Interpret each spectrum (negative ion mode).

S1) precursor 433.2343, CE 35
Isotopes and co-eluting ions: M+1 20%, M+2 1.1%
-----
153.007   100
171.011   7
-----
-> Ion formula probably C21H38O7P-. A better scan would help confirm this. Much of the strong signal is not assigned to this ion. Observed at 30.4 min.

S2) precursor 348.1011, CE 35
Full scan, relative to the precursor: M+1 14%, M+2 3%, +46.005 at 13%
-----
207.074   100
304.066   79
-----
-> Tentatively Ampicillin, CC1(C)SC2C(NC(=O)C(N)c3ccccc3)C(=O)N2C1C(=O)O or a related isomer (C16H19N3O4S, [M-H]-). A better scan would help confirm this. Observed at 30.4 min.
Possible structures for C16H19N3O4S [M-H]- (probability): Ampicillin, CC1(C)SC2C(NC(=O)C(N)c3ccccc3)C(=O)N2C1C(=O)O (68%); Penicillin T, CC1(C)SC2C(NC(=O)Cc3ccc(N)cc3)C(=O)N2C1C(=O)O (3%); not listed (29%)

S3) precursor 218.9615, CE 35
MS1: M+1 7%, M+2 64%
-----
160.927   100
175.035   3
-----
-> Ion formula probably C8H5Cl2O3-. Much of the strong signal is not assigned to this ion. Observed at 30.4 min.

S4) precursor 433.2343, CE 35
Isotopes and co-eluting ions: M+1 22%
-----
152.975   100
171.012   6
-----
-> Tentatively the lipid LPA 18:2 (C21H39O7P, [M-H]-). A better scan would help confirm this. Observed at 30.4 min.

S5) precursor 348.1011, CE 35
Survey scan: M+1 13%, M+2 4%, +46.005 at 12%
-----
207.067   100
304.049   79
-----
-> Tentatively Ampicillin, CC1(C)SC2C(NC(=O)C(N)c3ccccc3)C(=O)N2C1C(=O)O or a related isomer (C16H19N3O4S, [M-H]-). A better scan would help confirm this. Observed at 30.4 min.
Possible structures for C16H19N3O4S [M-H]- (probability): Ampicillin, CC1(C)SC2C(NC(=O)C(N)c3ccccc3)C(=O)N2C1C(=O)O (68%); Penicillin T, CC1(C)SC2C(NC(=O)Cc3ccc(N)cc3)C(=O)N2C1C(=O)O (3%); not listed (29%)

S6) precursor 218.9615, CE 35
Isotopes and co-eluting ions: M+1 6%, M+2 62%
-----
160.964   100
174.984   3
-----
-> Ion formula probably C8H5Cl2O3-. Much of the strong signal is not assigned to this ion. Observed at 30.4 min.

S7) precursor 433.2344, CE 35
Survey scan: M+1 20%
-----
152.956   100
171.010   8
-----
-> Ion formula probably C21H38O7P-. A better scan would help confirm this. Much of the strong signal is not assigned to this ion. Observed at 30.4 min.

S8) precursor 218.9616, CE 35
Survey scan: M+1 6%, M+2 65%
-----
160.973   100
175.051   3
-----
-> Ion formula probably C8H5Cl2O3-. Much of the strong signal is not assigned to this ion. Observed at 30.4 min.

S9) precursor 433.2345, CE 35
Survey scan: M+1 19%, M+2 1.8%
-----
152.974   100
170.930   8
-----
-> Tentatively the lipid LPA 18:2 (C21H39O7P, [M-H]-). A better scan would help confirm this. Observed at 30.5 min.

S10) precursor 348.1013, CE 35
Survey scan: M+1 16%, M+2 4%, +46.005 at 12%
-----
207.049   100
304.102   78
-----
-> Tentatively Ampicillin, CC1(C)SC2C(NC(=O)C(N)c3ccccc3)C(=O)N2C1C(=O)O or a related isomer (C16H19N3O4S, [M-H]-). A better scan would help confirm this. Observed at 30.5 min.
Possible structures for C16H19N3O4S [M-H]- (probability): Ampicillin, CC1(C)SC2C(NC(=O)C(N)c3ccccc3)C(=O)N2C1C(=O)O (68%); Penicillin T, CC1(C)SC2C(NC(=O)Cc3ccc(N)cc3)C(=O)N2C1C(=O)O (3%); not listed (29%)

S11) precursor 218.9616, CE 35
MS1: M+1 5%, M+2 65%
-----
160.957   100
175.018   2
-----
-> Composition C8H5Cl2O3-; not identified further. Likely class: Benzene and substituted derivatives. Observed at 30.5 min.

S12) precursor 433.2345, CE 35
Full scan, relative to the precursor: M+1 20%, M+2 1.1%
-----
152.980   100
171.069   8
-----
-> Ion formula probably C21H38O7P-. A better scan would help confirm this. Much of the strong signal is not assigned to this ion. Observed at 30.5 min.

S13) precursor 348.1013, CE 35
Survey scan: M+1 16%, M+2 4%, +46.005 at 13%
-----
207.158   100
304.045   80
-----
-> Ion formula probably C16H18N3O4S-. A better scan would help confirm this. Much of the strong signal is not assigned to this ion. Observed at 30.5 min.

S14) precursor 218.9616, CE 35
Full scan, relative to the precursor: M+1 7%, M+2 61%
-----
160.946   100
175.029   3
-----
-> Ion formula probably C8H5Cl2O3-. A better scan would help confirm this. Much of the strong signal is not assigned to this ion. Observed at 30.5 min.

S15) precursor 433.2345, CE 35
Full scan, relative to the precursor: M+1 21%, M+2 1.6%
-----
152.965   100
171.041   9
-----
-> Ion formula probably C21H38O7P-. A better scan would help confirm this. Much of the strong signal is not assigned to this ion. Observed at 30.5 min.

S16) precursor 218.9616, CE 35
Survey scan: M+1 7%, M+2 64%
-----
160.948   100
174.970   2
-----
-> Composition C8H5Cl2O3-; not identified further. A better scan would help confirm this. Much of the strong signal is not assigned to this ion. Observed at 30.5 min.

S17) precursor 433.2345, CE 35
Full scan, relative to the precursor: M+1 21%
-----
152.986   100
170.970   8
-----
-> Ion formula probably C21H38O7P-. A better scan would help confirm this. Much of the strong signal is not assigned to this ion. Observed at 30.5 min.

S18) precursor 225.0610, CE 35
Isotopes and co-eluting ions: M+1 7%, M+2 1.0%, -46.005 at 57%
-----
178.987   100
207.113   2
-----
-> Ion formula probably C7H13O8-. A better scan would help confirm this. Much of the strong signal is not assigned to this ion. Observed at 30.5 min.

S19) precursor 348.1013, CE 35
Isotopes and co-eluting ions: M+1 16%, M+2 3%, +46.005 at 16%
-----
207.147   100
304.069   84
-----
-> Ion formula probably C16H18N3O4S-. A better scan would help confirm this. Much of the strong signal is not assigned to this ion. Observed at 30.6 min.

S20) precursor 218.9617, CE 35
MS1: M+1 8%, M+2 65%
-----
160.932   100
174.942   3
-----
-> Composition C8H5Cl2O3-; not identified further. A better scan would help confirm this. Much of the strong signal is not assigned to this ion. Observed at 30.6 min.

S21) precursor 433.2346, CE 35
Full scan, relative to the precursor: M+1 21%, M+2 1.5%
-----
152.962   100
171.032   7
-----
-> Ion formula probably C21H38O7P-. A better scan would help confirm this. Much of the strong signal is not assigned to this ion. Observed at 30.6 min.

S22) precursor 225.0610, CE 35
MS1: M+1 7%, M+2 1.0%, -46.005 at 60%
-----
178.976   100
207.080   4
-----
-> Ion formula probably C7H13O8-. A better scan would help confirm this. Much of the strong signal is not assigned to this ion. Observed at 30.6 min.

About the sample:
Listed for the study as a whole: Jatropha curcas, blank sample
Acquired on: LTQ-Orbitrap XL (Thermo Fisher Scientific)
Run details: tissue: fruit; dev stage: stage 2; organism: Jatropha curcas; isolate: KDRI2022_SE15_JC0002
Project: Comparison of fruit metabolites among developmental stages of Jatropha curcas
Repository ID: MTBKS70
